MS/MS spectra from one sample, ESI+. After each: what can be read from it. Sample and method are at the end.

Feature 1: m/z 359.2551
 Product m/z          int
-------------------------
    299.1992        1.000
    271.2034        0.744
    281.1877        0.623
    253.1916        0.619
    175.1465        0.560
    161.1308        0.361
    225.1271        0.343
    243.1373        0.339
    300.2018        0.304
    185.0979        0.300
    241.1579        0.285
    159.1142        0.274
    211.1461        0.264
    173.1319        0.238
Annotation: Tentative composition C23H35O3+. Confidence 0.85. It comes off at 7.9 min.
Peak assignments: m/z 173.1319 C13H17+; m/z 175.1465 C13H19+; m/z 211.1461 C16H19+; m/z 241.1579 C17H21O+; m/z 243.1373 C16H19O2+; m/z 271.2034 C19H27O+ (loss of C4H8O2); m/z 281.1877 C20H25O+ (loss of C3H10O2); m/z 299.1992 C20H27O2+ (loss of C3H8O)

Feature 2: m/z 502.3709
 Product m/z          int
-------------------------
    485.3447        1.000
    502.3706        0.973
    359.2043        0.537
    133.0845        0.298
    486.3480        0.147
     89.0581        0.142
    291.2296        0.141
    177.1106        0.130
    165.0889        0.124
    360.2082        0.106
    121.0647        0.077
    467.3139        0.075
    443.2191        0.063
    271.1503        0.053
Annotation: Likely formula C27H48O7 ([M+NH4]+, ion C27H52NO7+). Likely class: Benzene and substituted derivatives. Confidence 0.87. It comes off at 7.8 min.
Peak assignments: m/z 121.0647 C8H9O+; m/z 359.2043 C18H31O7+; m/z 485.3447 C27H49O7+ (loss of NH3); m/z 502.3706 precursor
Structure candidates for C27H48O7 [M+NH4]+, most likely first: CCCCCCC(C)(C)c1ccc(OCCOCCOCCOCCOCCOCCO)cc1, p=0.13; CCCCCCCCCc1ccc(OCCOCCOCCOCCOCCOCCO)cc1, p=0.12; something else, p=0.75

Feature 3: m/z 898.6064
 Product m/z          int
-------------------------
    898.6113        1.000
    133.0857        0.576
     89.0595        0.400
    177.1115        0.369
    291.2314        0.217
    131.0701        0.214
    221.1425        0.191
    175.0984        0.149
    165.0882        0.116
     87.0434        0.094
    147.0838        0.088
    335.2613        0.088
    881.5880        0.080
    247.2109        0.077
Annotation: Tentative composition C45H88NO16+. Confidence 0.79. It comes off at 8.0 min.
Peak assignments: m/z 87.0434 C4H7O2+; m/z 89.0595 C4H9O2+; m/z 131.0701 C6H11O3+; m/z 175.0984 C11H13NO+•; m/z 177.1115 C8H17O4+; m/z 291.2314 C19H31O2+; m/z 898.6113 precursor

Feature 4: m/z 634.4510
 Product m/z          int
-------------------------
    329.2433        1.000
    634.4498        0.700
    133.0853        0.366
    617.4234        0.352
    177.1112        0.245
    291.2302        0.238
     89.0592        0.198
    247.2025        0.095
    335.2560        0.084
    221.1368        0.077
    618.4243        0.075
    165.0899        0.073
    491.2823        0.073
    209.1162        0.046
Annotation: Composition C33H64NO10+; not identified further. Confidence 0.96. It comes off at 8.0 min.
Peak assignments: m/z 89.0592 C4H9O2+; m/z 165.0899 C10H13O2+; m/z 177.1112 C8H17O4+; m/z 209.1162 C12H17O3+; m/z 221.1368 C10H21O5+; m/z 291.2302 C19H31O2+; m/z 335.2560 C21H35O3+; m/z 491.2823 C24H43O10+; m/z 617.4234 C33H61O10+ (loss of NH3); m/z 634.4498 precursor

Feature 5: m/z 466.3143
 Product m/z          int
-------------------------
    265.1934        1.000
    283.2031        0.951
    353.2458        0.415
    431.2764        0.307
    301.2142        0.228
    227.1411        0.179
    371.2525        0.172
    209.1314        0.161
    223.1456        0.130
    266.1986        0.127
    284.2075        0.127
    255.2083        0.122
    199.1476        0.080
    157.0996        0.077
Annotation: Likely formula C26H40O6 ([M+NH4]+, ion C26H44NO6+). Some main peaks are unassigned, so the spectrum may be mixed. It comes off at 7.8 min.

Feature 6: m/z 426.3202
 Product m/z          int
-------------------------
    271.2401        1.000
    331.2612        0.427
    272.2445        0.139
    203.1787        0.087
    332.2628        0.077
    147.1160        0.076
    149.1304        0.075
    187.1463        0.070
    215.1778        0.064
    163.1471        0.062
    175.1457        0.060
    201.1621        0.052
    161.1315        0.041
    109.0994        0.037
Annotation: Likely formula C24H40O5 ([M+NH4]+, ion C24H44NO5+). Some main peaks are unassigned, so the spectrum may be mixed. It comes off at 7.8 min.

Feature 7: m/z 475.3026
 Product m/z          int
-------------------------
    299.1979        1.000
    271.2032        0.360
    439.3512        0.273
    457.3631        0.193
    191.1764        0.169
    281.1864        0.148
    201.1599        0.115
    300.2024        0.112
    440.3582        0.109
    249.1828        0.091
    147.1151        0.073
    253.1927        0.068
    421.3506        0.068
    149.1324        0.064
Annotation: Tentative composition C28H43O6+. Confidence 0.80. It comes off at 7.9 min.
Peak assignments: m/z 147.1151 C11H15+; m/z 249.1828 C16H25O2+; m/z 253.1927 C19H25+; m/z 271.2032 C19H27O+; m/z 299.1979 C20H27O2+

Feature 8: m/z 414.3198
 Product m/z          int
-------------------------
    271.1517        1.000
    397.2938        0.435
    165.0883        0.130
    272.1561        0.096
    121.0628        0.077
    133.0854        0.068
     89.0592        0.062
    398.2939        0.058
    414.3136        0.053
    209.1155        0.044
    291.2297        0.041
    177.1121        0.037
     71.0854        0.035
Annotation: Tentatively CCCCCCC(C)(C)c1ccc(OCCOCCOCCOCCO)cc1 or a related isomer (C23H40O5, [M+NH4]+). Confidence 0.51. It comes off at 7.9 min.
Peak assignments: m/z 209.1155 C12H17O3+; m/z 271.1517 C14H23O5+; m/z 397.2938 C23H41O5+ (loss of NH3)
Structure candidates for C23H40O5 [M+NH4]+, most likely first: CCCCCCC(C)(C)c1ccc(OCCOCCOCCOCCO)cc1, p=0.23; something else, p=0.77

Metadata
Source: Euphorbia lathyris
Instrument: Maxis II q-TOF
Preparation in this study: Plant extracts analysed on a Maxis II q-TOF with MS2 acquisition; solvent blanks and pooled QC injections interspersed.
Study: Various plant parts
Tags: Euphorbia, LC-MS
